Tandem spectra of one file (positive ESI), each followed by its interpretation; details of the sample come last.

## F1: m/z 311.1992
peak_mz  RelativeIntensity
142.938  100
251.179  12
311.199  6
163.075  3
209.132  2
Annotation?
Tentative composition C21H27O2+. This ion alone may not settle the call. Much of the strong signal is not assigned to this ion. tR 1085 s.

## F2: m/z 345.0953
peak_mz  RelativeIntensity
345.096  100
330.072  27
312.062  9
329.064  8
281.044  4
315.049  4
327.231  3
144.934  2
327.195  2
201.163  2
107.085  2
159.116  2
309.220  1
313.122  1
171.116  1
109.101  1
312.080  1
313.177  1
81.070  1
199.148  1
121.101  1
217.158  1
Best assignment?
Likely formula C18H16O7 ([M+H]+, ion C18H17O7+). tR 1095 s.
Assigned peaks: 345.096: C18H17O7+ precursor | 330.072: C17H14O7+• | 329.064: C17H13O7+ loss of CH4 | 315.049: C16H11O7+ loss of C2H6 | 312.062: C17H12O6+• | 281.044: C16H9O5+ loss of C2H8O2 | 107.085: C8H11+ | 81.070: C6H9+

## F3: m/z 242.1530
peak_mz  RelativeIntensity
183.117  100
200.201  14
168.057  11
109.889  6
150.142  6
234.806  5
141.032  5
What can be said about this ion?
Tentative composition C16H20NO+. tR 1097 s.
Assigned peaks: 183.117: C14H15+ loss of C2H5NO | 168.057: C12H8O+•

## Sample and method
MS platform: Q Exactive HF
Preparation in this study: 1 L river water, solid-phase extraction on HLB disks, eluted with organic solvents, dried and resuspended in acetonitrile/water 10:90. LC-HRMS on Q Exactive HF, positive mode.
Material: river surface water
Setting: river, Luxembourg monitoring
Extract: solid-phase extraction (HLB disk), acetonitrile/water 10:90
Method: LC-HRMS Q Exactive HF, positive mode
Study: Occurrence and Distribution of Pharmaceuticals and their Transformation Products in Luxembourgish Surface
